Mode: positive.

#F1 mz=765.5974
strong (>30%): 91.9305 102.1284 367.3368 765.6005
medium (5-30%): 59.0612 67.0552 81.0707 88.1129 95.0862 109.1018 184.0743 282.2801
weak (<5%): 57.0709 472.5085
Tentative composition C47H82NaO6+. Much of the strong signal is not assigned to this ion. Elutes at 14.8 min.

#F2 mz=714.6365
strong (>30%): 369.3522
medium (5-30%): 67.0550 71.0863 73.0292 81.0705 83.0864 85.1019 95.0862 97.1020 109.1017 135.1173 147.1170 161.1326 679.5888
Tentative composition C46H84NO4+. Elutes at 14.8 min.
Peaks: 67.0550 C5H7+; 71.0863 C5H11+; 73.0292 C3H5O2+; 81.0705 C6H9+; 83.0864 C6H11+; 85.1019 C6H13+; 95.0862 C7H11+; 97.1020 C7H13+; 109.1017 C8H13+; 135.1173 C10H15+; 147.1170 C11H15+; 161.1326 C12H17+; 369.3522 C27H45+

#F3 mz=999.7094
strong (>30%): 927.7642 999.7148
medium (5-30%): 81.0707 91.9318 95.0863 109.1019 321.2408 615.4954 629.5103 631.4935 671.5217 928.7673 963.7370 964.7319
Mass differences fit HCl to 963.7370. Fragments with one fitting formula: 109.1019 C8H13+, 95.0863 C7H11+, 81.0707 C6H9+. No confident formula. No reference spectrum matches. Elutes at 14.8 min.

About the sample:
Species: Homo sapiens
MS platform: Q-Exactive
Preparation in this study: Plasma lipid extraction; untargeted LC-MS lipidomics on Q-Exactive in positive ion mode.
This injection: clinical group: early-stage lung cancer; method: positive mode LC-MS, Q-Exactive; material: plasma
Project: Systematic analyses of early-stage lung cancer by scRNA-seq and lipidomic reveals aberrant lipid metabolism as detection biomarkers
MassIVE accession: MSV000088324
